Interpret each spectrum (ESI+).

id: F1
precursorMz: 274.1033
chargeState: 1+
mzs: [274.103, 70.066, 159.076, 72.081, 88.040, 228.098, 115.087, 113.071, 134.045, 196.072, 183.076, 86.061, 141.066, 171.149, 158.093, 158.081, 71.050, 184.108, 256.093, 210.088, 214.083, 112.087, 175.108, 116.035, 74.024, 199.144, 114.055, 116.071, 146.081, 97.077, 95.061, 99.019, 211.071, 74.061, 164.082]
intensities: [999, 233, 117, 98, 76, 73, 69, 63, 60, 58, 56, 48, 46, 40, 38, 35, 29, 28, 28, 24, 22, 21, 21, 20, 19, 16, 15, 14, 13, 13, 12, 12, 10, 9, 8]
annotation: ["precursor", "C4H8N+", "C6H11N2O3+", "C4H10N+", "C3H6NO2+", "C9H14N3O4+ (CH2O2 lost)", "C5H11N2O+", "C5H9N2O+", "C4H8NO4+", "C8H10N3O3+ (C2H6O3 lost)", "C8H11N2O3+ (C2H5NO3 lost)", "C4H8NO+", "C6H9N2O2+", null, "C6H12N3O2+", "C7H12NO3+", "C4H7O+", "C8H14N3O2+ (C2H2O4 lost)", "C10H14N3O5+ (H2O lost)", "C9H12N3O3+ (CH2O2 + H2O lost)", "C8H12N3O4+ (C2H4O2 lost)", "C5H10N3+", "C7H15N2O3+ (C3HNO3 lost)", "C4H6NO3+", "C2H4NO2+", null, "C5H8NO2+", "C5H10NO2+", "C6H12NO3+", "C5H9N2+", "C5H7N2+", "C3H3N2O2+", "C9H11N2O4+ (CH5NO2 lost)", null, null]
Interpretation: Best ion formula, uncertain: C10H16N3O6+. (p = 0.81). RT 126 s.

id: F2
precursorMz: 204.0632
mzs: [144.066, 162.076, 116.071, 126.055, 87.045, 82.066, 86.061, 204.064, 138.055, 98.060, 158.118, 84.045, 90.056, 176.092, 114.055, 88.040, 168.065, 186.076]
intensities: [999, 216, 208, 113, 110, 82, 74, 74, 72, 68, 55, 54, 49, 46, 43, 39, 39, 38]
annotation: ["C6H10NO3+ (C3HNa lost)", null, "C5H10NO2+ (C4HNaO lost)", "C6H8NO2+ (C3H3NaO lost)", "C4H7O2+", "C5H8N+", "C4H8NO+", "precursor", "C7H8NO2+ (C2H3NaO lost)", "C5H8NO+", null, "C4H6NO+", "C3H8NO2+", null, "C5H8NO2+ (C4H3NaO lost)", null, null, null]
Interpretation: Likely formula C9H11NO3 ([M+Na]+, ion C9H11NNaO3+). Another ion of the same compound would help confirm this. (p = 0.86). RT 132 s.

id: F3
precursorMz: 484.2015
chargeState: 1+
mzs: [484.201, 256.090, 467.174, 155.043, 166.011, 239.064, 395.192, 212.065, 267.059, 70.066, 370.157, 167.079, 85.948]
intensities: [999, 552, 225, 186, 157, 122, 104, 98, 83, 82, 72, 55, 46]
annotation: ["precursor", "C5H14N5O7+", null, "C4H8N2NaO3+", "C5H5NNaO4+", "C8H12N2NaO5+", "C16H28N4NaO6+ (C2H3NO3 lost)", "C6H11N3NaO4+", null, "C4H8N+", "C11H24N5O9+", null, null]
Interpretation: Best ion formula, uncertain: C18H31N5NaO9+. (p = 0.61). RT 138 s.

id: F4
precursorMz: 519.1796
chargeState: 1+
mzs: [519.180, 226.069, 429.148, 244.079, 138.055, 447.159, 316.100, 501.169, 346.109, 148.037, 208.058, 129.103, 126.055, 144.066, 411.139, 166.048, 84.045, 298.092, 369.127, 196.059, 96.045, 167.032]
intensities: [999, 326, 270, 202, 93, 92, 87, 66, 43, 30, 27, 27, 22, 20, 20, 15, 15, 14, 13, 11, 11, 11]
annotation: ["precursor", "C8H13NNaO5+", "C16H26N2NaO10+ (C3H6O3 lost)", "C8H15NNaO6+", "C7H8NO2+", "C16H28N2NaO11+ (C3H4O2 lost)", "C11H19NNaO8+", "C19H30N2NaO12+ (H2O lost)", null, "C6H7NNaO2+", "C8H11NNaO4+", "C6H13N2O+", "C6H8NO2+", "C6H10NO3+", "C16H24N2NaO9+", "C6H9NNaO3+", "C4H6NO+", null, "C14H22N2NaO8+", null, null, null]
Interpretation: [M+Na]+ of C19H32N2O13, probably (NAG)(NAM)-None, CC(=O)NC1C(OC2C(CO)OC(O)C(NC(C)=O)C2OC(C)C(=O)O)OC(CO)C(O)C1O. Likely class: Organooxygen compounds. (p = 0.74). RT 139 s.
Chance of each structure for C19H32N2O13 [M+Na]+: (NAG)(NAM)-None, CC(=O)NC1C(OC2C(CO)OC(O)C(NC(C)=O)C2OC(C)C(=O)O)OC(CO)C(O)C1O 74%; CC(=O)NC(C=O)C(OC(C)C(=O)O)C(OC1OC(CO)C(O)C(O)C1NC(C)=O)C(O)CO 10%; beta-MurNAc-(1->4)-GlcpNAc, CC(=O)NC1C(O)OC(CO)C(OC2OC(CO)C(O)C(OC(C)C(=O)O)C2NC(C)=O)C1O 3%; something else 13%

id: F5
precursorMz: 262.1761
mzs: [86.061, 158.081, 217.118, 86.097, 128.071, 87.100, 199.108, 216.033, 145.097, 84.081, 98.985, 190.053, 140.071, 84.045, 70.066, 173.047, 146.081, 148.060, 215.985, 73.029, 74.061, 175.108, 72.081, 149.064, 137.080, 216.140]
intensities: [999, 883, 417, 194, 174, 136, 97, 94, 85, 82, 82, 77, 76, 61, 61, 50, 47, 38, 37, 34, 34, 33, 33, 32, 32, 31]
annotation: ["C4H8NO+", "C7H12NO3+", "C9H17N2O4+ (C2H7N lost)", "C5H12N+", "C6H10NO2+", null, "C9H15N2O3+ (C2H9NO lost)", null, "C6H13N2O2+", "C5H10N+", null, null, "C7H10NO2+", "C4H6NO+", "C4H8N+", null, "C6H12NO3+", null, null, null, null, null, null, null, null, null]
Interpretation: Best ion formula, uncertain: C11H24N3O4+. (p = 0.63). RT 140 s.

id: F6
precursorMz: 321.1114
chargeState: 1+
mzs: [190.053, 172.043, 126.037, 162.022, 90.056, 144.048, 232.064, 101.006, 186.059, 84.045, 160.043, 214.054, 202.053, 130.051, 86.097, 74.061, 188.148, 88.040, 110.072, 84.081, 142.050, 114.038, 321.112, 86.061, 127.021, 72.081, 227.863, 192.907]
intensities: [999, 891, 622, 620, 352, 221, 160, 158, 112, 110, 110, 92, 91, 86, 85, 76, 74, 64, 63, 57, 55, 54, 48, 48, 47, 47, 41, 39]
annotation: ["C7H12NO3S+", "C7H10NO2S+", "C6H8NS+", "C5H8NO3S+", "C3H8NO2+", "C6H10NOS+", "C9H14NO4S+ (C3H7NO2 lost)", "C4H5OS+", "C8H12NO2S+", "C4H6NO+", "C6H10NO2S+", "C9H12NO3S+", "C8H12NO3S+", "C5H8NO3+", "C5H12N+", "C3H8NO+", null, "C3H6NO2+", null, "C5H10N+", "C6H8NO3+", "C5H8NS+", "precursor", "C4H8NO+", "C6H7OS+", "C4H10N+", null, null]
Interpretation: Likely formula C12H20N2O6S ([M+H]+, ion C12H21N2O6S+). Likely class: Carboxylic acids and derivatives. (p = 0.83). RT 141 s.

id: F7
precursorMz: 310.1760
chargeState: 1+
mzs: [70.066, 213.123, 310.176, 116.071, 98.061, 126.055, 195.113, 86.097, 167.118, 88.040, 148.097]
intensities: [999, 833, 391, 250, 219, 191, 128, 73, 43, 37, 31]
annotation: ["C4H8N+", "C10H17N2O3+ (C5H7NO lost)", "precursor", "C5H10NO2+", "C5H8NO+", "C6H8NO2+", "C10H15N2O2+", "C5H12N+", "C9H15N2O+", null, null]
Interpretation: Tentatively Pro-Pro-Pro, O=C(O)C1CCCN1C(=O)C1CCCN1C(=O)C1CCCN1 or a related isomer (C15H23N3O4, [M+H]+). Likely class: Polypeptides. (p = 0.53). RT 145 s.
Chance of each structure for C15H23N3O4 [M+H]+: Pro-Pro-Pro, O=C(O)C1CCCN1C(=O)C1CCCN1C(=O)C1CCCN1 46%; something else 54%

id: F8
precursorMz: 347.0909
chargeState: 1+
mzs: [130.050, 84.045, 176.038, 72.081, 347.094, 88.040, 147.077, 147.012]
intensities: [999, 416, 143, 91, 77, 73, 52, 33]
annotation: ["C5H8NO3+", "C4H6NO+", "C6H10NO3S+", "C4H10N+", "precursor", "C3H6NO2+", "C5H11N2O3+", null]
Interpretation: Best ion formula, uncertain: C13H19N2O7S+. Likely class: Carboxylic acids and derivatives. (p = 0.51). RT 147 s.

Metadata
Organism or sample type: Streptomyces clavuligerus
Mass spectrometer: Q Exactive
Study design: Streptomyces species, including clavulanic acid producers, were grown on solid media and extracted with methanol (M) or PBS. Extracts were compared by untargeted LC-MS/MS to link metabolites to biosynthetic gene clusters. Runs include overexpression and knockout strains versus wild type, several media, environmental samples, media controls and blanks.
This injection: genotype: wild type; extract: PBS; medium: SY
Study: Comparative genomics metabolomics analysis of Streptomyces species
